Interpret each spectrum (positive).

{"title": "F1", "precursor_mz": 185.1174, "precursor_charge": "1+", "peaks": [[81.0702, 13, "C6H9+"], [84.9599, 100], [85.0650, 45, "C5H9O+"], [93.0698, 14, "C7H9+"], [95.0855, 12, "C7H11+"], [102.9703, 20], [107.0858, 21, "C8H11+"], [109.0649, 41, "C7H9O+"], [113.9639, 24], [116.9722, 12], [117.9798, 22], [121.1012, 19, "C9H13+"], [123.0806, 18, "C8H11O+"], [125.0599, 34, "C7H9O2+"], [125.0961, 14, "C8H13O+"], [125.9862, 13], [126.0552, 18], [143.9968, 25], [149.0961, 17, "C10H13O+"], [151.0758, 21, "C9H11O2+"], [153.0553, 17], [167.1069, 29, "C10H15O2+"]]}
Assignment: Likely formula C10H16O3 ([M+H]+, ion C10H17O3+). (p = 0.83). Elutes at 1.2 min.

{"title": "F2", "precursor_mz": 371.2300, "precursor_charge": "1+", "peaks": [[73.0288, 10, "C3H5O2+"], [73.0471, 3], [87.0441, 5, "C4H7O2+"], [89.0599, 100, "C4H9O2+"], [91.0575, 10], [133.0860, 52, "C6H13O3+"], [140.0686, 10], [177.1125, 12, "C8H17O4+"], [252.0308, 4], [285.0094, 4], [327.2014, 8, "C14H31O8+"]]}
Assignment: Tentatively Octaethylene glycol, OCCOCCOCCOCCOCCOCCOCCOCCO (C16H34O9, [M+H]+). (p = 0.64). Elutes at 1.2 min.
Possible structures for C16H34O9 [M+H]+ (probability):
- Octaethylene glycol, OCCOCCOCCOCCOCCOCCOCCOCCO, p=0.64
- not listed, p=0.36

{"title": "F3", "precursor_mz": 327.2010, "precursor_charge": "1+", "peaks": [[73.0288, 7, "C3H5O2+"], [87.0441, 8, "C4H7O2+"], [89.0599, 100, "C4H9O2+"], [90.0632, 3], [133.0860, 51, "C6H13O3+"], [177.1121, 11, "C8H17O4+"], [283.1745, 13, "C12H27O7+"]]}
Assignment: Tentatively heptaethylene glycol, OCCOCCOCCOCCOCCOCCOCCO (C14H30O8, [M+H]+). (p = 0.59). Elutes at 1.3 min.
Possible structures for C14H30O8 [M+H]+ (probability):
- heptaethylene glycol, OCCOCCOCCOCCOCCOCCOCCO, p=0.59
- not listed, p=0.41

{"title": "F4", "precursor_mz": 360.1806, "precursor_charge": "1+", "peaks": [[80.9360, 3], [85.0288, 3], [87.0540, 3], [102.0917, 3], [105.0337, 39, "C7H5O+"], [116.0706, 3], [140.0680, 4], [149.0602, 16, "C9H9O2+"], [163.0757, 100, "C10H11O2+"], [164.0788, 12], [183.9830, 3], [206.0268, 11], [236.0584, 3], [252.0322, 4], [261.0085, 3], [266.0114, 15], [275.7552, 3], [322.0874, 3]]}
Assignment: Likely formula C20H22O5 ([M+NH4]+, ion C20H26NO5+). This scan alone may not settle the call. (p = 0.89). Elutes at 1.3 min.

{"title": "F5", "precursor_mz": 388.2549, "precursor_charge": "1+", "peaks": [[87.0442, 3], [89.0599, 100, "C4H9O2+"], [90.0632, 2], [133.0860, 60, "C6H13O3+"], [140.0681, 3], [163.0756, 7, "C10H11O2+"], [177.1128, 14, "C8H17O4+"], [283.1746, 3], [371.2268, 14, "C16H35O9+"], [372.2318, 3]]}
Assignment: Tentatively Octaethylene glycol, OCCOCCOCCOCCOCCOCCOCCOCCO (C16H34O9, [M+NH4]+). (p = 0.52). Elutes at 1.4 min.
Possible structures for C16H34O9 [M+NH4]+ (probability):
- Octaethylene glycol, OCCOCCOCCOCCOCCOCCOCCOCCO, p=0.52
- not listed, p=0.48

{"title": "F6", "precursor_mz": 371.2300, "precursor_charge": "1+", "peaks": [[73.0287, 10, "C3H5O2+"], [73.0473, 3], [87.0441, 7, "C4H7O2+"], [89.0599, 100, "C4H9O2+"], [90.0632, 4], [91.0575, 8], [133.0860, 60, "C6H13O3+"], [134.0898, 2], [140.0684, 18], [177.1125, 16, "C8H17O4+"], [213.1101, 4], [285.0098, 4], [327.2020, 12, "C14H31O8+"]]}
Assignment: Tentatively Octaethylene glycol, OCCOCCOCCOCCOCCOCCOCCOCCO (C16H34O9, [M+H]+). (p = 0.64). Elutes at 1.4 min.
Possible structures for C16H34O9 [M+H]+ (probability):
- Octaethylene glycol, OCCOCCOCCOCCOCCOCCOCCOCCO, p=0.64
- not listed, p=0.36

{"title": "F7", "precursor_mz": 300.2026, "precursor_charge": "1+", "peaks": [[70.0656, 11], [81.0699, 3], [87.0443, 17, "C4H7O2+"], [88.0475, 2], [89.0598, 100, "C4H9O2+ (piece *CCOCCO)"], [90.0631, 3], [95.0851, 3], [103.0386, 2], [133.0860, 54, "C6H13O3+ (piece *CCOCCOCCO)"], [134.0890, 3], [158.1172, 7, "C8H16NO2+"], [177.1125, 15], [193.0220, 20], [210.0480, 5], [235.1438, 3], [236.0270, 7], [239.0647, 7], [281.1483, 3], [282.0694, 14], [283.0742, 3], [283.1746, 44, "C12H27O7+"], [284.1775, 7]]}
Assignment: [M+NH4]+ of C12H26O7, probably Hexaethylene glycol, OCCOCCOCCOCCOCCOCCO. Class: Organooxygen compounds. (p = 0.89). Elutes at 1.5 min.
Possible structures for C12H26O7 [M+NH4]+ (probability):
- Hexaethylene glycol, OCCOCCOCCOCCOCCOCCO, p=0.89
- not listed, p=0.11

{"title": "F8", "precursor_mz": 371.2300, "precursor_charge": "1+", "peaks": [[73.0286, 10, "C3H5O2+"], [74.0969, 5], [84.0444, 10], [86.0967, 9], [87.0443, 9, "C4H7O2+"], [87.0554, 5], [89.0598, 100, "C4H9O2+ (piece *CCOCCO)"], [91.0575, 6], [102.0551, 12], [114.0914, 5], [116.0708, 6], [129.0660, 4], [130.0498, 10], [131.0706, 6, "C6H11O3+"], [133.0860, 55, "C6H13O3+ (piece *CCOCCOCCO)"], [140.0684, 4], [145.0860, 5, "C7H13O3+"], [148.0604, 34], [177.1120, 14, "C8H17O4+ (piece *CCOCCOCCOCCO)"], [197.1286, 20], [225.1232, 4], [327.2026, 10, "C14H31O8+"]]}
Assignment: [M+H]+ of C16H34O9, probably Octaethylene glycol, OCCOCCOCCOCCOCCOCCOCCOCCO. This scan alone may not settle the call. (p = 0.72). Elutes at 1.6 min.
Possible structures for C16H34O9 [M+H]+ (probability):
- Octaethylene glycol, OCCOCCOCCOCCOCCOCCOCCOCCO, p=0.72
- not listed, p=0.28

{"title": "F9", "precursor_mz": 239.1500, "precursor_charge": "1+", "peaks": [[59.0496, 12, "C3H7O+"], [70.0656, 6], [73.0288, 10, "C3H5O2+"], [87.0442, 3], [89.0599, 100, "C4H9O2+"], [90.0632, 4], [99.0440, 4], [105.0336, 27, "C7H5O+"], [107.0702, 3], [109.0650, 3], [112.0872, 5], [133.0860, 38, "C6H13O3+"], [149.0599, 3], [151.0969, 4, "C6H15O4+"], [161.0967, 3], [163.0754, 27], [164.0783, 3], [177.1124, 5, "C8H17O4+"], [195.1227, 14, "C8H19O5+"], [221.1160, 4], [221.1317, 3], [239.1478, 6, "C10H23O6+ precursor"]]}
Assignment: [M+H]+ of C10H22O6; probably pentaethylene glycol, OCCOCCOCCOCCOCCO or a near isomer. (p = 0.72). Elutes at 1.6 min.
Possible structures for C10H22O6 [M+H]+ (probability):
- pentaethylene glycol, OCCOCCOCCOCCOCCO, p=0.45
- not listed, p=0.55

{"title": "F10", "precursor_mz": 232.1555, "precursor_charge": "1+", "peaks": [[61.0401, 16], [72.0448, 34], [85.0398, 13], [93.0702, 14, "C7H9+"], [95.0491, 19, "C6H7O+"], [95.0854, 13, "C7H11+"], [111.0805, 13, "C7H11O+"], [118.0500, 100], [123.0803, 13, "C8H11O+"], [154.1227, 14, "C9H16NO+"], [155.1070, 22, "C9H15O2+"], [158.0966, 27], [169.0863, 13, "C9H13O3+"], [172.1335, 40, "C9H18NO2+"], [179.0702, 14], [179.1069, 14, "C11H15O2+"], [195.1147, 20], [197.0811, 25], [197.1172, 14, "C11H17O3+"], [203.0593, 21], [209.0769, 42], [232.1532, 27, "C11H22NO4+ precursor"]]}
Assignment: Tentative composition C11H22NO4+. (p = 0.63). Elutes at 1.7 min.

{"title": "F11", "precursor_mz": 304.2119, "precursor_charge": "1+", "peaks": [[74.0969, 26, "C4H12N+"], [85.0285, 55, "C4H5O2+"], [89.0235, 36, "C3H5O3+"], [99.0443, 59, "C5H7O2+"], [109.0651, 23, "C7H9O+"], [123.0805, 41, "C8H11O+"], [125.0598, 30, "C7H9O2+"], [137.0600, 60, "C8H9O2+"], [139.0391, 100, "C7H7O3+"], [151.0397, 37, "C8H7O3+"], [165.0912, 36, "C10H13O2+"], [172.1337, 34, "C9H18NO2+"], [205.1232, 41, "C13H17O2+"], [209.1173, 24, "C12H17O3+"], [223.1332, 37, "C13H19O3+"], [232.0708, 26], [233.1181, 33], [241.1431, 51, "C13H21O4+"], [251.1282, 61], [269.1377, 25], [275.1170, 24], [304.2122, 26, "C15H30NO5+ precursor"]]}
Assignment: Tentative composition C15H30NO5+. This ion alone may not settle the call. (p = 0.56). Elutes at 1.8 min.

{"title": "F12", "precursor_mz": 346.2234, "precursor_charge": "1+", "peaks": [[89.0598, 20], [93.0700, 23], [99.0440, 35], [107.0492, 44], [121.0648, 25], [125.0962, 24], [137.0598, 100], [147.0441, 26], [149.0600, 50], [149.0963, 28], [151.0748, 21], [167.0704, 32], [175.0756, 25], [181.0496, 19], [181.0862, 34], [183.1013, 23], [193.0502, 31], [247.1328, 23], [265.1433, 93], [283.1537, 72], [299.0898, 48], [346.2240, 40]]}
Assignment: Reads as metal adduct ion. (p = 0.54). Elutes at 1.9 min.

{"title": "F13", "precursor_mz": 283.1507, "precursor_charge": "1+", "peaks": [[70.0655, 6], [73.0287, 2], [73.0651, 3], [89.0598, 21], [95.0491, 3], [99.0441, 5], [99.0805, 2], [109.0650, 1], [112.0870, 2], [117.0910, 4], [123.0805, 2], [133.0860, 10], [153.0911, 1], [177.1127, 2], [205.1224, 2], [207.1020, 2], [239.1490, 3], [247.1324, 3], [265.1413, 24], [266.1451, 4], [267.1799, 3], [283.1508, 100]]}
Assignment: Precursor loses H2O to 265.1413. Ranked ion formulas (unconfirmed): C10H23N2O7+, score 0.76. If right, neutral C10H22N2O7, [M+H]+. Under C10H23N2O7+: fragment formulas: 265.1413 C10H21N2O6+, 177.1127 C8H17O4+, 153.0911 C9H13O2+, 133.0860 C6H13O3+, 123.0805 C8H11O+, 117.0910 C6H13O2+, 109.0650 C7H9O+, 99.0805 C6H11O+, 99.0441 C5H7O2+, 95.0491 C6H7O+, 89.0598 C4H9O2+, 73.0651 C4H9O+, 73.0287 C3H5O2+, 70.0655 C4H8N+. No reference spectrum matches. Elutes at 1.9 min.

{"title": "F14", "precursor_mz": 290.2323, "precursor_charge": "1+", "peaks": [[83.0493, 18, "C5H7O+"], [93.0700, 12, "C7H9+"], [99.0441, 30, "C5H7O2+"], [99.0805, 13, "C6H11O+"], [109.0650, 11, "C7H9O+"], [109.1012, 19, "C8H13+"], [119.0857, 11, "C9H11+"], [127.0754, 100, "C7H11O2+"], [133.1011, 17, "C10H13+"], [151.1122, 12, "C10H15O+"], [153.0912, 33, "C9H13O2+"], [154.1228, 38, "C9H16NO+"], [169.0859, 12], [173.1327, 15, "C13H17+"], [191.1433, 13, "C13H19O+"], [195.1015, 11], [209.1537, 62, "C13H21O2+"], [229.0745, 25], [237.1128, 18], [246.1704, 16, "C12H24NO4+"], [247.0848, 10], [255.1218, 13]]}
Assignment: Tentative composition C15H32NO4+. (p = 0.74). Elutes at 1.9 min.

{"title": "F15", "precursor_mz": 288.2172, "precursor_charge": "1+", "peaks": [[74.0603, 75], [81.0701, 27, "C6H9+"], [85.0398, 44], [95.0856, 25, "C7H11+"], [97.0648, 29, "C6H9O+"], [99.0441, 47, "C5H7O2+"], [101.0599, 22, "C5H9O2+"], [107.0855, 35, "C8H11+"], [109.0648, 24, "C7H9O+"], [109.1012, 20, "C8H13+"], [111.0803, 20, "C7H11O+"], [119.0855, 23, "C9H11+"], [121.1013, 27, "C9H13+"], [125.0959, 28, "C8H13O+"], [147.1167, 21, "C11H15+"], [149.0962, 50, "C10H13O+"], [167.1066, 31], [207.1380, 100, "C13H19O2+"], [217.1222, 26], [225.1489, 68, "C13H21O3+"], [235.1312, 34], [253.1417, 34]]}
Assignment: Tentative composition C15H30NO4+. This scan alone may not settle the call. (p = 0.79). Elutes at 2.1 min.

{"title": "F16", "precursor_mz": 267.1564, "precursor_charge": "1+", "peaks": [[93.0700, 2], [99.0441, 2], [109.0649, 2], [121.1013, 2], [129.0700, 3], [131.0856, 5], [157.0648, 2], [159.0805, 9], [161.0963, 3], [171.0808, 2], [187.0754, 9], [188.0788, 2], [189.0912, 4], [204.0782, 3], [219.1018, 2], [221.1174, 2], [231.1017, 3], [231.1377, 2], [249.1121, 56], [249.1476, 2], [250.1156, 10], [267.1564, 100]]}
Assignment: Tentative composition C13H24NaO4+. This scan alone may not settle the call. Elutes at 2.1 min.

{"title": "F17", "precursor_mz": 267.1573, "precursor_charge": "1+", "peaks": [[93.0699, 7, "C7H9+"], [99.0442, 14, "C5H7O2+"], [101.0598, 13, "C5H9O2+"], [107.0857, 12, "C8H11+"], [111.0805, 7, "C7H11O+"], [121.1013, 12, "C9H13+"], [123.0805, 13, "C8H11O+"], [125.0598, 12, "C7H9O2+"], [131.0856, 8, "C10H11+"], [139.1118, 7, "C9H15O+"], [149.0963, 19, "C10H13O+"], [163.1119, 7, "C11H15O+"], [167.1069, 22, "C10H15O2+"], [189.1275, 11, "C13H17O+"], [191.1067, 17, "C12H15O2+"], [207.1380, 8, "C13H19O2+"], [209.1174, 100, "C12H17O3+"], [210.1208, 14], [231.1380, 11, "C15H19O2+"], [249.1120, 34], [249.1485, 24, "C15H21O3+"], [267.1577, 53, "C15H23O4+ precursor"]]}
Assignment: Likely formula C15H22O4 ([M+H]+, ion C15H23O4+). (p = 0.80). Elutes at 2.3 min.

{"title": "F18", "precursor_mz": 330.2276, "precursor_charge": "1+", "peaks": [[81.0702, 10, "C6H9+"], [85.0288, 7, "C4H5O2+"], [93.0700, 10, "C7H9+"], [95.0858, 9, "C7H11+"], [97.0650, 7, "C6H9O+"], [99.0443, 11, "C5H7O2+"], [107.0856, 10, "C8H11+"], [109.0650, 10, "C7H9O+"], [121.1013, 9, "C9H13+"], [123.0807, 10, "C8H11O+"], [125.0601, 9, "C7H9O2+"], [125.0962, 7, "C8H13O+"], [137.0602, 8, "C8H9O2+"], [149.0963, 8, "C10H13O+"], [151.0754, 9, "C9H11O2+"], [167.1071, 18, "C10H15O2+"], [167.1433, 11, "C11H19O+"], [209.1174, 51], [249.1483, 19, "C15H21O3+"], [267.1591, 100, "C15H23O4+"], [268.1625, 20], [330.2282, 25, "C17H32NO5+ precursor"]]}
Assignment: Likely formula C17H28O5 ([M+NH4]+, ion C17H32NO5+). (p = 0.83). Elutes at 2.3 min.
Possible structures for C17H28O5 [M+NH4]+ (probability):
- Arteether, CCOC1OC2OC3(C)CCC4C(C)CCC(C1C)C24OO3, p=0.22
- not listed, p=0.78

{"title": "F19", "precursor_mz": 549.3214, "precursor_charge": "1+", "peaks": [[89.0599, 27, "C4H9O2+"], [126.0221, 100, "C2H8NO3S+"], [133.0862, 11, "C6H13O3+"], [145.1014, 11, "C11H13+"], [157.1016, 14, "C12H13+"], [159.1172, 16, "C12H15+"], [199.1487, 11, "C15H19+"], [208.0643, 25, "C7H14NO4S+"], [209.1328, 11], [211.1482, 14, "C16H19+"], [227.1433, 14, "C16H19O+"], [281.2262, 12, "C21H29+"], [317.2263, 29, "C16H33N2O2S+"], [335.2371, 90], [336.2407, 23], [353.2480, 30], [460.2521, 59, "C26H38NO4S+"], [461.2549, 19], [478.2627, 75, "C26H40NO5S+"], [479.2663, 28], [496.2733, 29, "C26H42NO6S+"], [514.2832, 15, "C26H44NO7S+"]]}
Assignment: Likely formula C26H45NO8S ([M+NH4]+, ion C26H49N2O8S+). Class: Steroids and steroid derivatives. This scan alone may not settle the call. (p = 0.78). Elutes at 2.4 min.

{"title": "F20", "precursor_mz": 528.2603, "precursor_charge": "1+", "peaks": [[81.0701, 11, "C6H9+"], [87.0443, 19, "C4H7O2+"], [89.0599, 88, "C4H9O2+"], [95.0856, 9, "C7H11+"], [107.0856, 9, "C8H11+"], [126.0222, 100, "C2H8NO3S+"], [133.0861, 42, "C6H13O3+"], [135.0807, 30, "C9H11O+"], [137.0600, 10, "C8H9O2+"], [143.0858, 9, "C11H11+"], [177.1125, 10, "C8H17O4+"], [197.1328, 9, "C15H17+"], [209.1331, 12, "C16H17+"], [211.1321, 14, "C12H19O3+"], [223.1485, 14, "C17H19+"], [267.1748, 13, "C19H23O+"], [287.2010, 10, "C19H27O2+"], [297.2211, 12, "C21H29O+"], [331.2055, 28, "C24H27O+"], [332.2090, 8], [349.2170, 21, "C24H29O2+"], [474.2316, 9, "C26H36NO5S+"]]}
Assignment: Tentative composition C26H42NO8S+. Class: Steroids and steroid derivatives. This scan alone may not settle the call. (p = 0.85). Elutes at 2.5 min.

{"title": "F21", "precursor_mz": 545.2901, "precursor_charge": "1+", "peaks": [[69.0339, 10, "C4H5O+"], [81.0702, 7, "C6H9+"], [89.0599, 23, "C4H9O2+"], [95.0858, 7, "C7H11+"], [126.0222, 100, "C2H8NO3S+"], [131.0857, 8, "C10H11+"], [133.0861, 12, "C6H13O3+"], [135.0807, 30, "C9H11O+"], [145.1013, 7, "C11H13+"], [197.1329, 7, "C15H17+"], [208.0640, 7, "C7H14NO4S+"], [209.1332, 10], [223.1487, 13], [297.2209, 12, "C21H29O+"], [299.2365, 8, "C21H31O+"], [307.2423, 8], [331.2057, 29], [332.2093, 8], [349.2169, 20], [446.2901, 6, "C26H40NO5+"], [474.2317, 11, "C26H36NO5S+"], [492.2420, 11, "C26H38NO6S+"]]}
Assignment: Likely formula C26H41NO8S ([M+NH4]+, ion C26H45N2O8S+). Class: Steroids and steroid derivatives. (p = 0.88). Elutes at 2.5 min.

{"title": "F22", "precursor_mz": 358.2605, "precursor_charge": "1+", "peaks": [[71.0496, 29, "C4H7O+"], [81.0702, 32, "C6H9+"], [85.0287, 58, "C4H5O2+"], [93.0700, 27, "C7H9+"], [95.0856, 35, "C7H11+"], [99.0443, 100, "C5H7O2+"], [107.0858, 32, "C8H11+"], [109.0650, 39, "C7H9O+"], [109.1015, 27, "C8H13+"], [111.0805, 24, "C7H11O+"], [125.0962, 28, "C8H13O+"], [153.0914, 28, "C9H13O2+"], [157.0865, 46, "C8H13O3+"], [165.0911, 26, "C10H13O2+"], [167.1068, 22, "C10H15O2+"], [167.1433, 51, "C11H19O+"], [195.1018, 23, "C11H15O3+"], [213.1124, 39, "C11H17O4+"], [277.1793, 22, "C17H25O3+"], [279.1948, 26, "C17H27O3+"], [295.1895, 38, "C17H27O4+"], [358.2593, 68, "C19H36NO5+ precursor"]]}
Assignment: Likely formula C19H32O5 ([M+NH4]+, ion C19H36NO5+). (p = 0.73). Elutes at 2.5 min.

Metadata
Sample origin: Homo sapiens
MS platform: Q Exactive
Study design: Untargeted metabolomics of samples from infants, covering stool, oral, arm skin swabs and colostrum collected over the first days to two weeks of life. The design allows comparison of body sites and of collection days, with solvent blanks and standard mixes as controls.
Time: day 2
Method: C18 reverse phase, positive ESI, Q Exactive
Extract: ethanol-water (9:1)
Material: feces
